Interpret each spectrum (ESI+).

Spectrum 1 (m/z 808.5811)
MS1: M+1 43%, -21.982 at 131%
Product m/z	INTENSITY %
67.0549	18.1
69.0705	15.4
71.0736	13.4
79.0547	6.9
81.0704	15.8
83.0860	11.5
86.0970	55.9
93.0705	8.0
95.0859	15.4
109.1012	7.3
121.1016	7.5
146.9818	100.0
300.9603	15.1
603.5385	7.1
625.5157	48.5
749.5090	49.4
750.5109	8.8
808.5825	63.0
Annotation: Tentative composition C44H84NNaO8P+. Class: Glycerophospholipids. RT = 650 s Collision energy 40.
Fragment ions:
- 67.0549 C5H7+
- 69.0705 C5H9+
- 79.0547 C6H7+
- 81.0704 C6H9+
- 83.0860 C6H11+
- 86.0970 C5H12N+
- 93.0705 C7H9+
- 95.0859 C7H11+
- 109.1012 C8H13+
- 121.1016 C9H13+
- 146.9818 C2H5NaO4P+
- 749.5090 C41H75NaO8P+ loss of C3H9N
- 808.5825 C44H84NNaO8P+ precursor

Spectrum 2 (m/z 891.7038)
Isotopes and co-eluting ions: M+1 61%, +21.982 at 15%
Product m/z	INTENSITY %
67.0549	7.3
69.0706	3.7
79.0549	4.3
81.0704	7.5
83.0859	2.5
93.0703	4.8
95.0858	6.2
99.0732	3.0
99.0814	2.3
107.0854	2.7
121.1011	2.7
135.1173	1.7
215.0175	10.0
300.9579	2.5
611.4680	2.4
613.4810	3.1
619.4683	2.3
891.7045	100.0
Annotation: Ion C55H96NaO7+, likely [M+Na]+ of C55H96O7; structure open. RT = 650 s Collision energy 40.
Fragment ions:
- 67.0549 C5H7+
- 69.0706 C5H9+
- 79.0549 C6H7+
- 81.0704 C6H9+
- 83.0859 C6H11+
- 93.0703 C7H9+
- 95.0858 C7H11+
- 99.0814 C6H11O+
- 107.0854 C8H11+
- 121.1011 C9H13+
- 135.1173 C10H15+
- 215.0175 C6H8NaO7+
- 613.4810 C37H66NaO5+
- 891.7045 C55H96NaO7+ precursor

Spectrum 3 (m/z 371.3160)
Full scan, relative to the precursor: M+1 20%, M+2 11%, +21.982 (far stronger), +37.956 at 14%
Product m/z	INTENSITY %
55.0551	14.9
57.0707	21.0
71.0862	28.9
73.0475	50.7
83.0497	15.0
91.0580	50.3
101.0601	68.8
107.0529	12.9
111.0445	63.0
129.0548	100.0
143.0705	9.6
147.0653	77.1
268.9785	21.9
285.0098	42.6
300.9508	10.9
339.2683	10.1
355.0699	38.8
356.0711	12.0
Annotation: Tentatively Di(2-ethylhexyl) adipate, CCCCC(CC)COC(=O)CCCCC(=O)OCC(CC)CCCC (C22H42O4, [M+H]+). Class: Fatty Acyls. RT = 650 s Collision energy 40.
Fragment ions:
- 55.0551 C4H7+
- 57.0707 C4H9+
- 71.0862 C5H11+
- 83.0497 C5H7O+
- 101.0601 C5H9O2+
- 111.0445 C6H7O2+
- 129.0548 C6H9O3+
- 143.0705 C7H11O3+
- 147.0653 C6H11O4+
Candidates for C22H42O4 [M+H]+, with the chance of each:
- Di(2-ethylhexyl) adipate, CCCCC(CC)COC(=O)CCCCC(=O)OCC(CC)CCCC (61%)
- Dioctyl adipate, CCCCCCCCOC(=O)CCCCC(=O)OCCCCCCCC (9%)
- none of these (30%)

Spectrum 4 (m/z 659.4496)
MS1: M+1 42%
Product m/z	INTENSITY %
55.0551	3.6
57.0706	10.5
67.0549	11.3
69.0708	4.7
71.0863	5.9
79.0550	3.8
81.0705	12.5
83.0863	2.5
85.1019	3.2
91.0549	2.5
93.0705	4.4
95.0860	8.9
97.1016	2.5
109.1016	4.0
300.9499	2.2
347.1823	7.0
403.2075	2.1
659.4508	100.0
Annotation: Tentative composition C37H64NaO8+. RT = 650 s Collision energy 40.
Fragment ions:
- 55.0551 C4H7+
- 57.0706 C4H9+
- 67.0549 C5H7+
- 69.0708 C5H9+
- 71.0863 C5H11+
- 79.0550 C6H7+
- 81.0705 C6H9+
- 83.0863 C6H11+
- 85.1019 C6H13+
- 91.0549 C7H7+
- 93.0705 C7H9+
- 95.0860 C7H11+
- 97.1016 C7H13+
- 109.1016 C8H13+
- 659.4508 C37H64NaO8+ precursor

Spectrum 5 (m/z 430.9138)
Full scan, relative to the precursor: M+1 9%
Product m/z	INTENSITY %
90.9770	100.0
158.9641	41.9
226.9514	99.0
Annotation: Reads as inorganic or metal-containing ion. RT = 650 s Collision energy 40.

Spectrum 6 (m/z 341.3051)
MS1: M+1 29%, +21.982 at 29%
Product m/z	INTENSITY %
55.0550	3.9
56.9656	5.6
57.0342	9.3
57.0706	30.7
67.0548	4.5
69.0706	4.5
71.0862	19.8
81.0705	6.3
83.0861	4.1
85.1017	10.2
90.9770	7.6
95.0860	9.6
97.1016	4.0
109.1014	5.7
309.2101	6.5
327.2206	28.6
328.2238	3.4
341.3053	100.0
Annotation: Probably MG 18:0, C21H42O4, as [M+H-H2O]+. RT = 650 s Collision energy 40.
Fragment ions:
- 55.0550 C4H7+
- 57.0342 C3H5O+
- 57.0706 C4H9+
- 67.0548 C5H7+
- 69.0706 C5H9+
- 71.0862 C5H11+
- 81.0705 C6H9+
- 83.0861 C6H11+
- 85.1017 C6H13+
- 95.0860 C7H11+
- 97.1016 C7H13+
- 109.1014 C8H13+
- 341.3053 C21H41O3+ precursor

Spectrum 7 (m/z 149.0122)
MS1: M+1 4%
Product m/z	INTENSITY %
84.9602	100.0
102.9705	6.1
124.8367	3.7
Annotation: Likely calcium adduct ion: CaC3H9O4+. A better scan would help confirm this. RT = 650 s Collision energy 40.

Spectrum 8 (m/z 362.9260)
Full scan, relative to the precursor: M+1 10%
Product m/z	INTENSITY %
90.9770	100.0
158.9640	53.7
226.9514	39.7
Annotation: Reads as inorganic or metal-containing ion. RT = 650 s Collision energy 40.

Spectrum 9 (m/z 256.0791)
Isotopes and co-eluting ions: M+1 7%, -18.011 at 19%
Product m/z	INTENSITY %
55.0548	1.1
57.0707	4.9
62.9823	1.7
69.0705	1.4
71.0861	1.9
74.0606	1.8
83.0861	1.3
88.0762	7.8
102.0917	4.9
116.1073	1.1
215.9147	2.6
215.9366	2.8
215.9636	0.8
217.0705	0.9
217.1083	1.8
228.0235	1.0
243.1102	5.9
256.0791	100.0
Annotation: Fragments with one fitting formula: 116.1073 C6H14NO+, 102.0917 C5H12NO+, 88.0762 C4H10NO+, 74.0606 C3H8NO+, 71.0861 C5H11+, 69.0705 C5H9+, 57.0707 C4H9+, 55.0548 C4H7+. RT = 650 s Collision energy 40.

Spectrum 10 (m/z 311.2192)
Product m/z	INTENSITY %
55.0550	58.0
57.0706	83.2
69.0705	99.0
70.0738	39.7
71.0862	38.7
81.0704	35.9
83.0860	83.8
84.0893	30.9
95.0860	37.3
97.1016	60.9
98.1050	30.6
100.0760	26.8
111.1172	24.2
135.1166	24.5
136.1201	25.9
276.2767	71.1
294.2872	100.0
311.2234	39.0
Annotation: Tentative composition C16H32NaO4+. The spectrum may be mixed. RT = 650 s Collision energy 40.
Fragment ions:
- 55.0550 C4H7+
- 57.0706 C4H9+
- 69.0705 C5H9+
- 71.0862 C5H11+
- 81.0704 C6H9+
- 83.0860 C6H11+
- 95.0860 C7H11+
- 97.1016 C7H13+
- 111.1172 C8H15+
- 135.1166 C10H15+ loss of C6H17NaO4
- 311.2234 C16H32NaO4+ precursor

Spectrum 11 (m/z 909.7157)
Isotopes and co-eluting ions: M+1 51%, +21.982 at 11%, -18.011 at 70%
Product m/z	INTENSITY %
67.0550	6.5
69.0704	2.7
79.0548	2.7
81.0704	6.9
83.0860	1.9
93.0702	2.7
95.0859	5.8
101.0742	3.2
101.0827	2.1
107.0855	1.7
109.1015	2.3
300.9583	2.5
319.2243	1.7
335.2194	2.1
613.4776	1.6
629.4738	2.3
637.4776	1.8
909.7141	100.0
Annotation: Tentative composition C55H98NaO8+. RT = 651 s Collision energy 40.
Fragment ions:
- 67.0550 C5H7+
- 69.0704 C5H9+
- 79.0548 C6H7+
- 81.0704 C6H9+
- 83.0860 C6H11+
- 93.0702 C7H9+
- 95.0859 C7H11+
- 107.0855 C8H11+
- 109.1015 C8H13+
- 319.2243 C18H32NaO3+
- 335.2194 C18H32NaO4+
- 909.7141 C55H98NaO8+ precursor

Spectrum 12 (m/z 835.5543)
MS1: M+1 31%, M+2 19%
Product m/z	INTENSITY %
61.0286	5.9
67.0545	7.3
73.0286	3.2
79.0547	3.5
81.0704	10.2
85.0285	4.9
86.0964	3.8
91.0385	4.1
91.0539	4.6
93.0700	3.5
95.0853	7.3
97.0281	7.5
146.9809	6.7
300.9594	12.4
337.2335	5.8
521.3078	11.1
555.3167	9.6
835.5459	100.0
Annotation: Fragments with one fitting formula: 95.0853 C7H11+, 93.0700 C7H9+, 91.0539 C7H7+, 86.0964 C5H12N+, 85.0285 C4H5O2+, 81.0704 C6H9+, 79.0547 C6H7+, 73.0286 C3H5O2+, 67.0545 C5H7+, 61.0286 C2H5O2+. RT = 651 s Collision energy 40.

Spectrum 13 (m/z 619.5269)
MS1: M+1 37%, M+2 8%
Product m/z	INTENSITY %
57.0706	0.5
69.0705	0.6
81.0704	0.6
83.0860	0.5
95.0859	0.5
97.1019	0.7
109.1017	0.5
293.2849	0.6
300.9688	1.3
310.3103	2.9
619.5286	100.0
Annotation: Tentative composition C39H71O5+. A better scan would help confirm this. RT = 651 s Collision energy 40.
Fragment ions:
- 57.0706 C4H9+
- 69.0705 C5H9+
- 81.0704 C6H9+
- 83.0860 C6H11+
- 95.0859 C7H11+
- 97.1019 C7H13+
- 109.1017 C8H13+
- 293.2849 C20H37O+
- 619.5286 C39H71O5+ precursor

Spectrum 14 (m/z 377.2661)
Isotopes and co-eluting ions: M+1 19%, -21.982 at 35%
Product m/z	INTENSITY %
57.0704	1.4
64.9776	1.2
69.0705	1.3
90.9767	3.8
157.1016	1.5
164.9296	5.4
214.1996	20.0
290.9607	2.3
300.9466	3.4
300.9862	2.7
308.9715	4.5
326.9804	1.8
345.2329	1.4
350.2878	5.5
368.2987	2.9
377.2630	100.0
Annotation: Fragments with one fitting formula: 157.1016 C12H13+, 69.0705 C5H9+, 57.0704 C4H9+. RT = 651 s Collision energy 40.

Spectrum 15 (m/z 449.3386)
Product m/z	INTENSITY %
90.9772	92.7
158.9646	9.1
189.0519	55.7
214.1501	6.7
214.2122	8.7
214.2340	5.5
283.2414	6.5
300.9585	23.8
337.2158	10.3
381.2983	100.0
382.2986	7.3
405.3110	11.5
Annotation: Ion formula C29H46NaO2+; adduct and structure open. Another ion of the same compound would help confirm this. The spectrum may be mixed. RT = 651 s Collision energy 40.

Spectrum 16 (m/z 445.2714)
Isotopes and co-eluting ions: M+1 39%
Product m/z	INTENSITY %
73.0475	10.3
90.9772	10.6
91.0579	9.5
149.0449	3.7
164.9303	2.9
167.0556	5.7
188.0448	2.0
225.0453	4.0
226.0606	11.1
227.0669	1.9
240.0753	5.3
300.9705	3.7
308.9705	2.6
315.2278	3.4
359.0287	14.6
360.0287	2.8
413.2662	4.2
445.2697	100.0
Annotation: Reads as siloxane background ion. RT = 652 s Collision energy 40.

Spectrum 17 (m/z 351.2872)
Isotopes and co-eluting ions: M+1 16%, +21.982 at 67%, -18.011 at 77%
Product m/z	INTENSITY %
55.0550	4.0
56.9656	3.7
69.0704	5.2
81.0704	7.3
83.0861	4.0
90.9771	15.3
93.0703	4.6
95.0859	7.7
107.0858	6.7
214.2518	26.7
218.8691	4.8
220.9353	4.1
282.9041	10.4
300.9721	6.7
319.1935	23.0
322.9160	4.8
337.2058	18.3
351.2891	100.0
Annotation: Fragments with one fitting formula: 107.0858 C8H11+, 95.0859 C7H11+, 93.0703 C7H9+, 83.0861 C6H11+, 81.0704 C6H9+, 69.0704 C5H9+, 55.0550 C4H7+. RT = 652 s Collision energy 40.

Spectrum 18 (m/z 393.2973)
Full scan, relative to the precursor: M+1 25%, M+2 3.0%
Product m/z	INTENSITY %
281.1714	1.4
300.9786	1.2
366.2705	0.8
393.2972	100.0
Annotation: Ion formula C22H42NaO4+; adduct and structure open. Another ion of the same compound would help confirm this. RT = 653 s Collision energy 40.

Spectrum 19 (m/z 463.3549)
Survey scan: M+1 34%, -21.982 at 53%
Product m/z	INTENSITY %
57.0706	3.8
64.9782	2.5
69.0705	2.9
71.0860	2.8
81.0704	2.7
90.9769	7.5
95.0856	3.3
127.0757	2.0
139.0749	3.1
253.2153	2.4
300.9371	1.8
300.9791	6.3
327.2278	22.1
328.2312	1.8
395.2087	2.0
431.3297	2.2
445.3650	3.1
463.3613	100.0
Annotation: Fragments with one fitting formula: 127.0757 C7H11O2+, 95.0856 C7H11+, 81.0704 C6H9+, 71.0860 C5H11+, 69.0705 C5H9+, 57.0706 C4H9+. RT = 653 s Collision energy 40.

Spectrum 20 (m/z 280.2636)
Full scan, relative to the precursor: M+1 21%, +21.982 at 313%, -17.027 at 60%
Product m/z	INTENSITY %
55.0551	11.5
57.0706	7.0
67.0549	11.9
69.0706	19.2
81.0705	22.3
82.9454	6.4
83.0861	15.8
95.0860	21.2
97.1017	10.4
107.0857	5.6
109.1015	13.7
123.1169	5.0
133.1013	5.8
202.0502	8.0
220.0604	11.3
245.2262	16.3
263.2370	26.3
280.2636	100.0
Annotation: Ion formula C18H34NO+; adduct and structure open. Class: Fatty Acyls. RT = 654 s Collision energy 40.
Fragment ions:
- 55.0551 C4H7+
- 57.0706 C4H9+
- 67.0549 C5H7+
- 69.0706 C5H9+
- 81.0705 C6H9+ loss of C12H25NO
- 83.0861 C6H11+ loss of C12H23NO
- 95.0860 C7H11+ loss of C11H23NO
- 97.1017 C7H13+ loss of C11H21NO
- 107.0857 C8H11+ loss of C10H23NO
- 109.1015 C8H13+ loss of C10H21NO
- 123.1169 C9H15+ loss of C9H19NO
- 133.1013 C10H13+ loss of C8H21NO
- 245.2262 C18H29+ loss of H2O + NH3
- 263.2370 C18H31O+ loss of NH3
- 280.2636 C18H34NO+ precursor

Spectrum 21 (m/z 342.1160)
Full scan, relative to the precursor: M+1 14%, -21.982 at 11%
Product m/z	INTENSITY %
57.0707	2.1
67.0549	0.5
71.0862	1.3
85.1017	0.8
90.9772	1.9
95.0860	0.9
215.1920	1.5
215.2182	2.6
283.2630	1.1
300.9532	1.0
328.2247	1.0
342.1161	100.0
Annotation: Fragments with one fitting formula: 95.0860 C7H11+, 85.1017 C6H13+, 71.0862 C5H11+, 67.0549 C5H7+. RT = 654 s Collision energy 40.

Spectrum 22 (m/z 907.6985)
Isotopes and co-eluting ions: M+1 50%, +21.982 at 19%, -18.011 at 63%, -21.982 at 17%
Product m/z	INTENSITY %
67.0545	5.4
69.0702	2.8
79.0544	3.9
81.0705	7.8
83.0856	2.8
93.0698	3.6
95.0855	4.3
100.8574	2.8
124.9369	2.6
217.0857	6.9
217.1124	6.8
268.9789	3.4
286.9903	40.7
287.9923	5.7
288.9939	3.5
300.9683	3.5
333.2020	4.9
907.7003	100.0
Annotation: Fragments with one fitting formula: 95.0855 C7H11+, 93.0698 C7H9+, 83.0856 C6H11+, 81.0705 C6H9+, 79.0544 C6H7+, 69.0702 C5H9+, 67.0545 C5H7+. RT = 654 s Collision energy 40.

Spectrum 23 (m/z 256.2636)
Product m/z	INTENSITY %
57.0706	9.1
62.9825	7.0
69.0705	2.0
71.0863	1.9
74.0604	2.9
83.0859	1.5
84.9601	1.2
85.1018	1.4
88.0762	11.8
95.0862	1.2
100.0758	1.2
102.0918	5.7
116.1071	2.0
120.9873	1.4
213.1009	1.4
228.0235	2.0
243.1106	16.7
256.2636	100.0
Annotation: Ion formula C16H34NO+; adduct and structure open. The spectrum may be mixed. RT = 654 s Collision energy 40.
Fragment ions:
- 57.0706 C4H9+ loss of C12H25NO
- 69.0705 C5H9+ loss of C11H25NO
- 71.0863 C5H11+ loss of C11H23NO
- 74.0604 C3H8NO+ loss of C13H26
- 83.0859 C6H11+ loss of C10H23NO
- 85.1018 C6H13+ loss of C10H21NO
- 88.0762 C4H10NO+ loss of C12H24
- 95.0862 C7H11+ loss of C9H23NO
- 100.0758 C5H10NO+ loss of C11H24
- 102.0918 C5H12NO+ loss of C11H22
- 116.1071 C6H14NO+ loss of C10H20
- 256.2636 C16H34NO+ precursor

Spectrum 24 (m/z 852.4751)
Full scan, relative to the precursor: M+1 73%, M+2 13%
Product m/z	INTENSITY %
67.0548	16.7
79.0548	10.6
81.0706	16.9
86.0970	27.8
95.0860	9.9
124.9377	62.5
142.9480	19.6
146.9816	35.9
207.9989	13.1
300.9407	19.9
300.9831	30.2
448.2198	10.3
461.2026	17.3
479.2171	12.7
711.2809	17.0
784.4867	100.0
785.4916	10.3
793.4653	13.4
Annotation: Fragments with one fitting formula: 95.0860 C7H11+, 86.0970 C5H12N+, 81.0706 C6H9+, 79.0548 C6H7+, 67.0548 C5H7+. RT = 654 s Collision energy 40.

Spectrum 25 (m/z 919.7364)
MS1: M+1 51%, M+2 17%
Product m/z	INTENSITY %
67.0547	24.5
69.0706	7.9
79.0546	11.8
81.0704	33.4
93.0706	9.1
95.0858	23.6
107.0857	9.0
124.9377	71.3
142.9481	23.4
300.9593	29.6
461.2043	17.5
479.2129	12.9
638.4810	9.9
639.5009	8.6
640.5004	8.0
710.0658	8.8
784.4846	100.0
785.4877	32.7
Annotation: Fragments with one fitting formula: 107.0857 C8H11+, 95.0858 C7H11+, 93.0706 C7H9+, 81.0704 C6H9+, 79.0546 C6H7+, 69.0706 C5H9+, 67.0547 C5H7+. RT = 655 s Collision energy 40.

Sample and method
Species: Triticum aestivum
Instrument: Thermo Q Exactive HF-X Orbitrap
Extract: 80% methanol
Strain: Zhoumai 22
Method: positive polarity, C18
Material: grain
Sample metadata: sample source: wheat grains; chromatography: Reversed phase; Thermo Hypersil GOLD C18 (100 x 2.1mm, 1.9um)
Data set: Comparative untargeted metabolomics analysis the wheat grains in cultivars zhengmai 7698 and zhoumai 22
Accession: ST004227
